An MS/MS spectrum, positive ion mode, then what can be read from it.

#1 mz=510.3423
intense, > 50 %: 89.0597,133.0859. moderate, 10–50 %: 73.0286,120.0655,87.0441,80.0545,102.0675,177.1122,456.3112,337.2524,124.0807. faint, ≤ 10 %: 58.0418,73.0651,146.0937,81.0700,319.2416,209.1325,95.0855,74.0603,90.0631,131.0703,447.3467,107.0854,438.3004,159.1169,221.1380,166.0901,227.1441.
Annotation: Ion formula probably C28H48NO7+. Elutes at 4.4 min.
Annotated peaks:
  456.3112 = C28H42NO4+ loss of 3 H2O
  438.3004 = C28H40NO3+ loss of H8O4
  227.1441 = C16H19O+
  209.1325 = C16H17+
  159.1169 = C12H15+
  131.0703 = C6H11O3+
  120.0655 = C4H10NO3+
  107.0854 = C8H11+
  95.0855 = C7H11+
  87.0441 = C4H7O2+
  81.0700 = C6H9+
  74.0603 = C3H8NO+
  73.0651 = C4H9O+
  73.0286 = C3H5O2+

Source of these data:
Organism: Homo sapiens
Instrument: Q Exactive
Study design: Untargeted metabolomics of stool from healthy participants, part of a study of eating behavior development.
Method: C18 RP-UHPLC, Q Exactive, positive mode
Material: stool
Clinical group: healthy
Extract: ethanol-water (9:1)
Title: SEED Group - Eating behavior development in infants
